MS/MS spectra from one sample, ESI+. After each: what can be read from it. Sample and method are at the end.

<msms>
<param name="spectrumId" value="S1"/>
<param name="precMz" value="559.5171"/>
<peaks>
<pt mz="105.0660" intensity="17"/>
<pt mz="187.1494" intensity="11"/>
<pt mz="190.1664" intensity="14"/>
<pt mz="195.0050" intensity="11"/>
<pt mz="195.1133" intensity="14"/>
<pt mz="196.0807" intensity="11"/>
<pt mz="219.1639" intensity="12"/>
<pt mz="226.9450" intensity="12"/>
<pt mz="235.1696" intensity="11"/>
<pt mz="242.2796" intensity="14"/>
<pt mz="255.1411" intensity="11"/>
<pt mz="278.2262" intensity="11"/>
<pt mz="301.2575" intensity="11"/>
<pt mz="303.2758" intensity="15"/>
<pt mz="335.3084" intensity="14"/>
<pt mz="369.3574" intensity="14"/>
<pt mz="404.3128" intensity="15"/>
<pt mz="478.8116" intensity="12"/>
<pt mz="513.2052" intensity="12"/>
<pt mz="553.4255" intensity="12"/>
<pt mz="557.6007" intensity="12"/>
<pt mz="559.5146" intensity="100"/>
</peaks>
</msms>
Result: Best ion formula, uncertain: C34H68N2NaO2+. This ion alone may not settle the call. Observed at 663 s.

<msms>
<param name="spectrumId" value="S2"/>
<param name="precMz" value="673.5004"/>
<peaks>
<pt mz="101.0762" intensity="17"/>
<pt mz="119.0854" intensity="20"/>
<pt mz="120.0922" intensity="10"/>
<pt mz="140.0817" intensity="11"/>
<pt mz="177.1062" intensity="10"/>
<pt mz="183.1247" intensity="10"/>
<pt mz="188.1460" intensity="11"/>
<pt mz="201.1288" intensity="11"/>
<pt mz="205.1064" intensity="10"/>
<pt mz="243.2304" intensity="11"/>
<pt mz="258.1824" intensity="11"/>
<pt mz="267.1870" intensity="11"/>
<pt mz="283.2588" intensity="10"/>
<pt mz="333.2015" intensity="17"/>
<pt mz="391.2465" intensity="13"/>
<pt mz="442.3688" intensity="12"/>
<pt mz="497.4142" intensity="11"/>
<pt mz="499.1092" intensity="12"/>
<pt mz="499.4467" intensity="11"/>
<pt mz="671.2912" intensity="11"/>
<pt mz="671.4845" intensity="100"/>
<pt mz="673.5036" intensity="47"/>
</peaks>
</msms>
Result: Best ion formula, uncertain: C39H70NaO7+. The call may need more than this one scan. Observed at 639 s.

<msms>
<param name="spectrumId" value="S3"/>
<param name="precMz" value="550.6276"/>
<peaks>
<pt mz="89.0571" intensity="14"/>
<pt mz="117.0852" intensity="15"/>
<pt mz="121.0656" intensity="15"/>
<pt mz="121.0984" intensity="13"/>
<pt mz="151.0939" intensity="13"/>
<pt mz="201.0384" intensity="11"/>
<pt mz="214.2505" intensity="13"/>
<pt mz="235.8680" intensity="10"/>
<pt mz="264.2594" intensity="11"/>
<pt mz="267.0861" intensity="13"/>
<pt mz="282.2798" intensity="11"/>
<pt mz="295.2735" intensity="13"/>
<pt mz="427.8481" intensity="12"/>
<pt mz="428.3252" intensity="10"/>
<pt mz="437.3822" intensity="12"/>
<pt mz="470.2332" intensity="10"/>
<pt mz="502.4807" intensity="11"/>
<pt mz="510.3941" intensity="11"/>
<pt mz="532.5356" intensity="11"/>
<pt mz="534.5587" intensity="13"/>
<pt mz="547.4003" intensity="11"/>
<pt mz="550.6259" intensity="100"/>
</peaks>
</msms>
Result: Best ion formula, uncertain: C38H80N+. Much of the strong signal is not assigned to this ion. Observed at 659 s.

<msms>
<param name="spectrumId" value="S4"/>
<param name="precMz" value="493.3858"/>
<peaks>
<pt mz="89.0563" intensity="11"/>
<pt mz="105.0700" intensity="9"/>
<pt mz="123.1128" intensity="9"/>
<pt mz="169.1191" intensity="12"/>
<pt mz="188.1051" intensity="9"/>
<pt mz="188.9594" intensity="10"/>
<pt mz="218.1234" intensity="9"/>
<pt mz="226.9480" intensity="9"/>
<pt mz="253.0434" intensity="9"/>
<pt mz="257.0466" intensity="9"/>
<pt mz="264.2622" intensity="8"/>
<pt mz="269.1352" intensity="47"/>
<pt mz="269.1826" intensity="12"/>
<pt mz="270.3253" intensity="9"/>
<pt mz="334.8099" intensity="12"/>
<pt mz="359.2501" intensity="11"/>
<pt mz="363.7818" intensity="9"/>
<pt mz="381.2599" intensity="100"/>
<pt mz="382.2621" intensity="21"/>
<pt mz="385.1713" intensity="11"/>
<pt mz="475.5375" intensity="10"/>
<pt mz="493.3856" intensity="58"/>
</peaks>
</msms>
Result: Likely formula C28H54O5 ([M+Na]+, ion C28H54NaO5+). A better scan would help confirm this. Confidence 0.78. Observed at 683 s.
Structure candidates for C28H54O5 [M+Na]+, most likely first: 2-ethylhexyl 6-[6-(2-ethylhexoxy)-6-oxohexoxy]hexanoate, CCCCC(CC)COC(=O)CCCCCOCCCCCC(=O)OCC(CC)CCCC, p=17%; something else, p=83%
Assigned peaks: 493.3856 precursor; 381.2599 C20H38NaO5+; 169.1191 C8H18NaO2+; 105.0700 C8H9+

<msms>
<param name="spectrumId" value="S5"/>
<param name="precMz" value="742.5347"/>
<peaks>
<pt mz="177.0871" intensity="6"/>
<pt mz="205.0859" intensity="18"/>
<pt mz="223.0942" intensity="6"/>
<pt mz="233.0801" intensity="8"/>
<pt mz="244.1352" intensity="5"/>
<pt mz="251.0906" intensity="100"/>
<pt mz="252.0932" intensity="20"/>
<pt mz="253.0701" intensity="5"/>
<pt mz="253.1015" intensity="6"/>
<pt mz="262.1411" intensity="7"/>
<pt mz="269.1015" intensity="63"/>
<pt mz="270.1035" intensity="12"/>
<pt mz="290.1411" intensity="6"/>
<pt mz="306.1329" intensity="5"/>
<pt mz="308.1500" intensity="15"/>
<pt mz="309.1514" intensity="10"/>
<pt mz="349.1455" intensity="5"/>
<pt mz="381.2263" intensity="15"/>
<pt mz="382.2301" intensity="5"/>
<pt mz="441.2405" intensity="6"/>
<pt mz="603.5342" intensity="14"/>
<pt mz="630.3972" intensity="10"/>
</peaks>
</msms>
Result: Best ion formula, uncertain: C41H77NO8P+. Observed at 670 s.
Assigned peaks: 603.5342 C39H71O4+; 441.2405 C23H38O6P+; 308.1500 C16H22NO5+; 262.1411 C15H20NO3+; 253.1015 C20H13+; 251.0906 C13H15O5+; 233.0801 C13H13O4+; 223.0942 C12H15O4+; 205.0859 C12H13O3+

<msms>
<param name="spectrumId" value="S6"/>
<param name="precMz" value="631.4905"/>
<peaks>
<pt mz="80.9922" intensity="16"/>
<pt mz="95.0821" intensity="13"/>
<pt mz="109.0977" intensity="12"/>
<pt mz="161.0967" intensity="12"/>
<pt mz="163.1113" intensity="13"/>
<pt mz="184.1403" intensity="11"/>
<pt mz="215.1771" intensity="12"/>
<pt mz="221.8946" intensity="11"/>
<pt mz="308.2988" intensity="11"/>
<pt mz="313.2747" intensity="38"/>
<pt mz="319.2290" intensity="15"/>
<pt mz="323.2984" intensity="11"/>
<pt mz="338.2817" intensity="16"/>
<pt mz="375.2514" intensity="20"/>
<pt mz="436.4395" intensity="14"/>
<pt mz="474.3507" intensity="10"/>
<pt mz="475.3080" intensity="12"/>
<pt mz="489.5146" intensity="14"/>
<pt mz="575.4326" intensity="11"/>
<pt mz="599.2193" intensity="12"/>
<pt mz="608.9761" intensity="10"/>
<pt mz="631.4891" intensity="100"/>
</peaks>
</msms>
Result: Best ion formula, uncertain: C39H67O6+. A better scan would help confirm this. Observed at 703 s.

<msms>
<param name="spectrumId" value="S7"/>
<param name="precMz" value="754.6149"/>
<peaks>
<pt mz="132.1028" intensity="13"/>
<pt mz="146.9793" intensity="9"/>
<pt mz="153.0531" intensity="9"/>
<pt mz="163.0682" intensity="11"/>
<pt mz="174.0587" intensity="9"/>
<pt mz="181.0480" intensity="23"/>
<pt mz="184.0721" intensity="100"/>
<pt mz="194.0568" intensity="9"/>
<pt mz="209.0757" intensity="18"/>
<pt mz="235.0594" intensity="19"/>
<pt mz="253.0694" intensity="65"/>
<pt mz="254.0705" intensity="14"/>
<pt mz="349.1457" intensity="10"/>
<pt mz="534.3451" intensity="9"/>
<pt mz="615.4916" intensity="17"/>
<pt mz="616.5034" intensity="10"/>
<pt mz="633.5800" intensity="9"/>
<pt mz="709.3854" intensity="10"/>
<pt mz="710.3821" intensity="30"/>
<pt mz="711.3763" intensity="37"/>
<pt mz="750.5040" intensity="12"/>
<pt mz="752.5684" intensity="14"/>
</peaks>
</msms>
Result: Best ion formula, uncertain: C44H85NO6P+. A better scan would help confirm this. Observed at 673 s.

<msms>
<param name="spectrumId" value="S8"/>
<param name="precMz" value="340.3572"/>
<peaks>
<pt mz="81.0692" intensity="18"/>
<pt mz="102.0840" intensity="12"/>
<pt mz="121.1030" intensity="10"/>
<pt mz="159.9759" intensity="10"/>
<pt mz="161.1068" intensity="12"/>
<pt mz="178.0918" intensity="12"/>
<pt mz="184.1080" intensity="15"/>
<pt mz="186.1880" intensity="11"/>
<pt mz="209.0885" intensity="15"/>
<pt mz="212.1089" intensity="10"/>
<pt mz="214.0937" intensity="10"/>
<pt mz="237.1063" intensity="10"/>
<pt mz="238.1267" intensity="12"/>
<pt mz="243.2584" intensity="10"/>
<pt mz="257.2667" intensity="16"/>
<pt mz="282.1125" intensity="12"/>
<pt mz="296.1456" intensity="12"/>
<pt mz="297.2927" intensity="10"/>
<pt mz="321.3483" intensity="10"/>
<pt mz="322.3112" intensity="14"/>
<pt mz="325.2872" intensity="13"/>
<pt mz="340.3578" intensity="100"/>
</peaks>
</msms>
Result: Best ion formula, uncertain: C22H46NO+. A better scan would help confirm this. Much of the strong signal is not assigned to this ion. Observed at 643 s.

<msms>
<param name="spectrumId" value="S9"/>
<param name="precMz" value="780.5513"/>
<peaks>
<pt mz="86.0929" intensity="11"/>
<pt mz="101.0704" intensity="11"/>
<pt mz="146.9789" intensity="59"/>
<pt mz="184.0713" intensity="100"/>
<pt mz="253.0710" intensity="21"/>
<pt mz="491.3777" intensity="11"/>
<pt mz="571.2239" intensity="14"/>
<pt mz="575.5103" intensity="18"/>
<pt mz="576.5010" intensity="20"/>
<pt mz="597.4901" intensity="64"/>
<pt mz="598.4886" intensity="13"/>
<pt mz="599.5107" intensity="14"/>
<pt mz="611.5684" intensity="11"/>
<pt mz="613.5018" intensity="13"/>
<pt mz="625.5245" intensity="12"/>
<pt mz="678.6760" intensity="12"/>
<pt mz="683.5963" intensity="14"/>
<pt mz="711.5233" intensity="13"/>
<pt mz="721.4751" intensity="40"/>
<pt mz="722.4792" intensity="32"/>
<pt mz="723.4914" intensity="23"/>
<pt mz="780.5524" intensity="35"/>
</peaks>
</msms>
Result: Best ion formula, uncertain: C42H80NNaO8P+. Class: Glycerophospholipids. Confidence 0.90. Observed at 657 s.
Assigned peaks: 780.5524 precursor; 723.4914 C39H73NaO8P+ (C3H7N lost); 721.4751 C39H71NaO8P+ (C3H9N lost); 711.5233 C39H77NaO7P+ (C3H3NO lost); 597.4901 C39H65O4+

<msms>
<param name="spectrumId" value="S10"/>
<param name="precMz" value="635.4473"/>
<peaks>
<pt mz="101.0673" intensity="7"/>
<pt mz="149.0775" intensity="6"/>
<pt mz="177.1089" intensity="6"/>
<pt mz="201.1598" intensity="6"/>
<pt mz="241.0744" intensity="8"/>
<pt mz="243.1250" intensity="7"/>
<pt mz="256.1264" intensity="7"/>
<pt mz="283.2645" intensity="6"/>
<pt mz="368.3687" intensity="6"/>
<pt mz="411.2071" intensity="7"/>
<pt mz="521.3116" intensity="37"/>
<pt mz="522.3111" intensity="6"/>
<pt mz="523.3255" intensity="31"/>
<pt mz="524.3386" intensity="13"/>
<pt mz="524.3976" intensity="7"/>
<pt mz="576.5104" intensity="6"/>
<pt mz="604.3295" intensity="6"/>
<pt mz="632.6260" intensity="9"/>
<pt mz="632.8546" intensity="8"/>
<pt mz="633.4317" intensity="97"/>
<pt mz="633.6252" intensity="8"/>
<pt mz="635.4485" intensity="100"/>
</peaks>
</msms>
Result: Best ion formula, uncertain: C35H64NaO8+. This ion alone may not settle the call. Observed at 651 s.

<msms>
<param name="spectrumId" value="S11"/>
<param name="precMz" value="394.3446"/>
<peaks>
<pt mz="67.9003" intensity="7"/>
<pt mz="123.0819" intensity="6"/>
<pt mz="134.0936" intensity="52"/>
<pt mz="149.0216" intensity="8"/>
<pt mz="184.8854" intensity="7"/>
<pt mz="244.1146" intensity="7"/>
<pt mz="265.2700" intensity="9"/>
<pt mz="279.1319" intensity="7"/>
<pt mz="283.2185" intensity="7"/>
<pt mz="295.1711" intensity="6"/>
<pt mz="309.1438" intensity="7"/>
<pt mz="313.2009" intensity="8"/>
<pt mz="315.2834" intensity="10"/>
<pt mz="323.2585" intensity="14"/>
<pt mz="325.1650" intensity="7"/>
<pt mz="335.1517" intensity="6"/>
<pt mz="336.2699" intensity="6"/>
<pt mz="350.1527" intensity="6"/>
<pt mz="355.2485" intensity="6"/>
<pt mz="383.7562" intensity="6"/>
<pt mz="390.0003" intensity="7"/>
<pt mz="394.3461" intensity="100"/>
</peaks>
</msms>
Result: Best ion formula, uncertain: C28H44N+. A better scan would help confirm this. Observed at 634 s.

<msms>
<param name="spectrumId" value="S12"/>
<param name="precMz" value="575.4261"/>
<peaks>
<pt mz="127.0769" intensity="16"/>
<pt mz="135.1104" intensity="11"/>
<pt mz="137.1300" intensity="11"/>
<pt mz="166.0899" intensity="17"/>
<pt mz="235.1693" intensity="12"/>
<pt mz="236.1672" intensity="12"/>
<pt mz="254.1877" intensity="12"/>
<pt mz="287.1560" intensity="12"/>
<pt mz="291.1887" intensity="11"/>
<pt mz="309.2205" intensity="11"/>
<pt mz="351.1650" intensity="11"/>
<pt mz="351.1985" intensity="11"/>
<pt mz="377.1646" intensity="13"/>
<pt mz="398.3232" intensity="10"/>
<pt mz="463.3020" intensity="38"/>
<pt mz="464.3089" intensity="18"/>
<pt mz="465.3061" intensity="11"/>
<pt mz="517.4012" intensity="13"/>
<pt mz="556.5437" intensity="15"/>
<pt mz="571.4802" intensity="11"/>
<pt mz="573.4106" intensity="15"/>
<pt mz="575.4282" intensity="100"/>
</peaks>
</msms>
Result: Best ion formula, uncertain: C33H60NaO6+. A better scan would help confirm this. Observed at 697 s.

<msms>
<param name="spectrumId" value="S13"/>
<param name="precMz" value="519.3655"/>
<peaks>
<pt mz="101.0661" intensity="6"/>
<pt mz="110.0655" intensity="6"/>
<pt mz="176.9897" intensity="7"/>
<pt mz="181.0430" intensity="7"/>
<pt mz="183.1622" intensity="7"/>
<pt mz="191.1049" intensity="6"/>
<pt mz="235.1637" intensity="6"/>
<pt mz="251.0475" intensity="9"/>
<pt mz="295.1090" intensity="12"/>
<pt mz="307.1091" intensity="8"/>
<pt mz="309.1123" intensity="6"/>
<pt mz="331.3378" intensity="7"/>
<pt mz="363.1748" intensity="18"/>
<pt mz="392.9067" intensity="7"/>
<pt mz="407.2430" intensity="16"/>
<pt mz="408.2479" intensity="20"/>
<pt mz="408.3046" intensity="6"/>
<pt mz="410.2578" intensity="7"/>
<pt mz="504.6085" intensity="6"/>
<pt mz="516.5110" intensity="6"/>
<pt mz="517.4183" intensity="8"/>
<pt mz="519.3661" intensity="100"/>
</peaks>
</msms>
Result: Best ion formula, uncertain: C29H52NaO6+. A better scan would help confirm this. Observed at 625 s.

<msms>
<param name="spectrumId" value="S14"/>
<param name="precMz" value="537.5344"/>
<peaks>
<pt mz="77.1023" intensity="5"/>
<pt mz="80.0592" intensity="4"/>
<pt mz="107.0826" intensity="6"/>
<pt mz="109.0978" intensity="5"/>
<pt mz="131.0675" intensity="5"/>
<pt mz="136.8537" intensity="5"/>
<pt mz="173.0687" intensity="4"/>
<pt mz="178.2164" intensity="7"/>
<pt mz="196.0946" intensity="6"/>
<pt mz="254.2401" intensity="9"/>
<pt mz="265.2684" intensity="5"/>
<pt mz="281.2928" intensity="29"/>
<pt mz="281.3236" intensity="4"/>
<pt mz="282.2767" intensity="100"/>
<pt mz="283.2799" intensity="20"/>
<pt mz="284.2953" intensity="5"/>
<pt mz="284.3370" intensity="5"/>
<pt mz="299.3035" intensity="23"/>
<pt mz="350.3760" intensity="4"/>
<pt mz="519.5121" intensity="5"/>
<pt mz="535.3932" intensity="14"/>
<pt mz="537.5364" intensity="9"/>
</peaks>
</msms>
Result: Likely formula C34H68N2O2 ([M+H]+, ion C34H69N2O2+). Confidence 0.77. Observed at 644 s.
Structure candidates for C34H68N2O2 [M+H]+, most likely first: N-[2-(hexadecanoylamino)ethyl]hexadecanamide, CCCCCCCCCCCCCCCC(=O)NCCNC(=O)CCCCCCCCCCCCCCC, p=31%; 2-hexyl-N-[2-(2-hexyldecanoylamino)ethyl]decanamide, CCCCCCCCC(CCCCCC)C(=O)NCCNC(=O)C(CCCCCC)CCCCCCCC, p=4%; something else, p=65%
Assigned peaks: 537.5364 precursor; 350.3760 C24H48N+; 299.3035 C18H39N2O+; 284.2953 C18H38NO+; 282.2767 C18H36NO+; 281.2928 C18H37N2+

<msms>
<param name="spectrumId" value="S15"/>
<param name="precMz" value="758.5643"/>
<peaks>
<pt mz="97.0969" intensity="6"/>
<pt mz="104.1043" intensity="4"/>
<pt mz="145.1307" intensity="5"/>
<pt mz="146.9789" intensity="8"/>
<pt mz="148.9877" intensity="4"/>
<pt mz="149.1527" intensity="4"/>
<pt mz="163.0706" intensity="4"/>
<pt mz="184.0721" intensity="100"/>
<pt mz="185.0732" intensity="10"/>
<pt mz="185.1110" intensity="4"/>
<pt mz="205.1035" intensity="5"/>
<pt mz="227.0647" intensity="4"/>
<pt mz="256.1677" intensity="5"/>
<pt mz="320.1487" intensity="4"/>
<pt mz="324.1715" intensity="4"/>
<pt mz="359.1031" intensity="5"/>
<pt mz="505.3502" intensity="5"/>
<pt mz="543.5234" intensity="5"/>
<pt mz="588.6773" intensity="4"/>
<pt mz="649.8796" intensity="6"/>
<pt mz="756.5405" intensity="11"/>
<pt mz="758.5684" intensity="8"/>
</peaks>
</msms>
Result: Likely formula C42H80NO8P ([M+H]+, ion C42H81NO8P+). Confidence 0.74. Observed at 702 s.
Assigned peaks: 758.5684 precursor; 320.1487 C17H22NO5+

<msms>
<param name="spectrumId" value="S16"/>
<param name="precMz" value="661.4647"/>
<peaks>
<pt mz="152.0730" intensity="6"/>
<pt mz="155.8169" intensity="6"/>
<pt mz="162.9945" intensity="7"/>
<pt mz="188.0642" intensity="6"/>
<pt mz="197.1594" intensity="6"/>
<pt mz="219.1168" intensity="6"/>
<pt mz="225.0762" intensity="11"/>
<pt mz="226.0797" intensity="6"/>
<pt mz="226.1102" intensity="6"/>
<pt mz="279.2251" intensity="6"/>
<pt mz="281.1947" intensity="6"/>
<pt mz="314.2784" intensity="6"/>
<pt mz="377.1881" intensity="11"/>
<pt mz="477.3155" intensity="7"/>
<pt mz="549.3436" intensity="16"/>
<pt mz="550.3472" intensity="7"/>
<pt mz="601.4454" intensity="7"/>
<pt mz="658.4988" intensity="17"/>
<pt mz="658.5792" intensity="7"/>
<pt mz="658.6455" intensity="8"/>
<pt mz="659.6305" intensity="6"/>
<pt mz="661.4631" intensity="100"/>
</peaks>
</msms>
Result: Best ion formula, uncertain: C37H66NaO8+. This ion alone may not settle the call. Observed at 677 s.

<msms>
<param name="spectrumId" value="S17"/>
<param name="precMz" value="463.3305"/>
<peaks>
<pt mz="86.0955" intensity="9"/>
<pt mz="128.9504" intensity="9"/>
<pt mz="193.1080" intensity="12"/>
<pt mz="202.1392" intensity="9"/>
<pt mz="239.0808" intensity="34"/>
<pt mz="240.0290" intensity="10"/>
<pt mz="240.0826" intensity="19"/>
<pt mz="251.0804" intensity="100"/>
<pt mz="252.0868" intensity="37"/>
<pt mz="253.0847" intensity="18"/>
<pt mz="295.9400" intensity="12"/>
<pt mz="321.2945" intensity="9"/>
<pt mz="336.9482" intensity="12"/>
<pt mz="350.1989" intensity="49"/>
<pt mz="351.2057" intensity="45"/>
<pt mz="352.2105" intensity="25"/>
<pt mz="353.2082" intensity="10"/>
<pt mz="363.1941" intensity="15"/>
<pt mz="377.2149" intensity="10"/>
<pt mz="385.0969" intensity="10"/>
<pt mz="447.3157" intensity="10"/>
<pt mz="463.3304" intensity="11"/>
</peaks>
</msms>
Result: Best ion formula, uncertain: C30H43N2O2+. Confidence 0.55. Observed at 674 s.
Structure candidates for C30H42N2O2 [M+H]+, most likely first: 1,4-bis(2-ethylhexylamino)anthracene-9,10-dione, CCCCC(CC)CNc1ccc(NCC(CC)CCCC)c2c1C(=O)c1ccccc1C2=O, p=29%; 1,4-bis(octylamino)anthracene-9,10-dione, CCCCCCCCNc1ccc(NCCCCCCCC)c2c1C(=O)c1ccccc1C2=O, p=6%; 1-(2-ethylhexylamino)-4-(octylamino)anthracene-9,10-dione, CCCCCCCCNc1ccc(NCC(CC)CCCC)c2c1C(=O)c1ccccc1C2=O, p=5%; 1,5-bis(octylamino)anthracene-9,10-dione, CCCCCCCCNc1cccc2c1C(=O)c1cccc(NCCCCCCCC)c1C2=O, p=4%; something else, p=56%
Assigned peaks: 463.3304 precursor; 351.2057 C22H27N2O2+; 251.0804 C15H11N2O2+; 239.0808 C14H11N2O2+; 86.0955 C5H12N+

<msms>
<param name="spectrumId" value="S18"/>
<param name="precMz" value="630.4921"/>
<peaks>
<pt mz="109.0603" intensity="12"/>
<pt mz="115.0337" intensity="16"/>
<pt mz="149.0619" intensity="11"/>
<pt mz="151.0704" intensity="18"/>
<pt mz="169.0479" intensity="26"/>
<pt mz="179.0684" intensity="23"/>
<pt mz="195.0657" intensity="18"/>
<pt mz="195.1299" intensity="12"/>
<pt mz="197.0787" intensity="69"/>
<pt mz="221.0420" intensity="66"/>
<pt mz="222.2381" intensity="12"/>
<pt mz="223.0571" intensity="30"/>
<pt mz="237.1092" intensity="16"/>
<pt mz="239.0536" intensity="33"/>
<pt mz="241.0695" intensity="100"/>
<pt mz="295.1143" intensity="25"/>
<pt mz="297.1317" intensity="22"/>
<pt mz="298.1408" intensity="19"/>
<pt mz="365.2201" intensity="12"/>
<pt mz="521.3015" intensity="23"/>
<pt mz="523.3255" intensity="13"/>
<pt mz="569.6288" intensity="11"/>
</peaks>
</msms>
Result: Best ion formula, uncertain: C35H68NO8+. Confidence 0.57. Observed at 653 s.
Assigned peaks: 297.1317 C15H21O6+; 295.1143 C15H19O6+; 241.0695 C11H13O6+; 239.0536 C11H11O6+; 221.0420 C11H9O5+; 197.0787 C10H13O4+; 195.0657 C10H11O4+; 179.0684 C10H11O3+; 169.0479 C8H9O4+

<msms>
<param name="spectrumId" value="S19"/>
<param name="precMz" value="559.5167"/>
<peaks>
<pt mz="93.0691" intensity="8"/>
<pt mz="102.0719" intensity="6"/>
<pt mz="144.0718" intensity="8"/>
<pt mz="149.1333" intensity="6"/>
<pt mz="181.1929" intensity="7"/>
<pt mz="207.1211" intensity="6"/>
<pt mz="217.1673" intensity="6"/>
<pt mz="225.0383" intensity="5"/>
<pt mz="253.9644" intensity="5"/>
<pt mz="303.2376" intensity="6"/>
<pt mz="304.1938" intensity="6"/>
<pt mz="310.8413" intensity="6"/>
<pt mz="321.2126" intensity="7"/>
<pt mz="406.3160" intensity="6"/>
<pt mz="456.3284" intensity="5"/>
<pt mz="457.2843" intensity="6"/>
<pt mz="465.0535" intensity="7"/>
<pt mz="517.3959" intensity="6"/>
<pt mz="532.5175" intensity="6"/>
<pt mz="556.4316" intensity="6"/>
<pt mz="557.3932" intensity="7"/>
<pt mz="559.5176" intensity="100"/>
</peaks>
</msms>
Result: Best ion formula, uncertain: C34H68N2NaO2+. This ion alone may not settle the call. Observed at 632 s.

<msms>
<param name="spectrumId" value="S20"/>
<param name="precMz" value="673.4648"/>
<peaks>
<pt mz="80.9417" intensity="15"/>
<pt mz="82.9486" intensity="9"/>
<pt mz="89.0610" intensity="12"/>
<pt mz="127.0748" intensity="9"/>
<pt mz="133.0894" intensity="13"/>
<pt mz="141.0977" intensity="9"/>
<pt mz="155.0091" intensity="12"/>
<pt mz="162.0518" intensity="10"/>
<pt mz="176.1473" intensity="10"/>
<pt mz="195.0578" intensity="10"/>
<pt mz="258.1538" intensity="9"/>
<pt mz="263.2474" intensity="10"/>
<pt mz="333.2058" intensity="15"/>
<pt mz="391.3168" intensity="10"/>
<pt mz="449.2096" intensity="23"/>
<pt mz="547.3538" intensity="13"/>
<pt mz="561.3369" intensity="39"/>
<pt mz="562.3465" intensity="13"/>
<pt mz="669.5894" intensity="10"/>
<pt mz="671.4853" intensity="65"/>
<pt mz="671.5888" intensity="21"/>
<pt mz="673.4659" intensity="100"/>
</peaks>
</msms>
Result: Best ion formula, uncertain: C40H65O8+. A better scan would help confirm this. Observed at 650 s.

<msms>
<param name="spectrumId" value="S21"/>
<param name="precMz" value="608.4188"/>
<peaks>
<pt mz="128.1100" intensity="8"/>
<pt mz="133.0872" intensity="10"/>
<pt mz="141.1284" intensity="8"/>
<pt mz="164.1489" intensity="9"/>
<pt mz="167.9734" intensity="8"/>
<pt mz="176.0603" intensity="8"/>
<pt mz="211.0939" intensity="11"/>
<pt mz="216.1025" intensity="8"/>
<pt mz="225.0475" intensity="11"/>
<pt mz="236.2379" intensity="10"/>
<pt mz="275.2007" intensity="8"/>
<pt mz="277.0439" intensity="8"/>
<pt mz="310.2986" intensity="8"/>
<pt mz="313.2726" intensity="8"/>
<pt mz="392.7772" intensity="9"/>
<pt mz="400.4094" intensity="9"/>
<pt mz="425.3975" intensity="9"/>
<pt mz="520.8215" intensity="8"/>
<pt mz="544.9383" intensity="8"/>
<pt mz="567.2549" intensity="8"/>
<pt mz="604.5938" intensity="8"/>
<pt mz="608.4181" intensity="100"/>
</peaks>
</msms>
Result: Best ion formula, uncertain: C36H60NNaO3P+. This ion alone may not settle the call. Observed at 704 s.

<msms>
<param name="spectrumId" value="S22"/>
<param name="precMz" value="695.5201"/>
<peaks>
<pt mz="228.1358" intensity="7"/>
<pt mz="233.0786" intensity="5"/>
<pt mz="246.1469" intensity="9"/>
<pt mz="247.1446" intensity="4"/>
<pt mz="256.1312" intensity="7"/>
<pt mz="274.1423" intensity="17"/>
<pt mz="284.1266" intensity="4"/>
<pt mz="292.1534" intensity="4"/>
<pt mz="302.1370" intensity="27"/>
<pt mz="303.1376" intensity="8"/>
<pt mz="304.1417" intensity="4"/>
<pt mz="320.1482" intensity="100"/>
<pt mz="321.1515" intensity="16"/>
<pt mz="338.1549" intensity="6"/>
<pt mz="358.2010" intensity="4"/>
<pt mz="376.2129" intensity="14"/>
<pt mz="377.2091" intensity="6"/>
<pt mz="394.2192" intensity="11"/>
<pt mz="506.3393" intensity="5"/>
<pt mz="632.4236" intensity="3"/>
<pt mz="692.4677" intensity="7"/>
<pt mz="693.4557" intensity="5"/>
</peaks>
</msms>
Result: Tentative formulas, best first: C39H71N2O8+ (89% of fragment height). Observed at 624 s.

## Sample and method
Species named by the depositors: Homo sapiens
MS platform: maXis
Preparation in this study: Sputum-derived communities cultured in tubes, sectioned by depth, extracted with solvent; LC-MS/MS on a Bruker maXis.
Treatment: untreated
Material: sputum culture section
Study: 3D WinCF Tubes
Keywords: cystic fibrosis
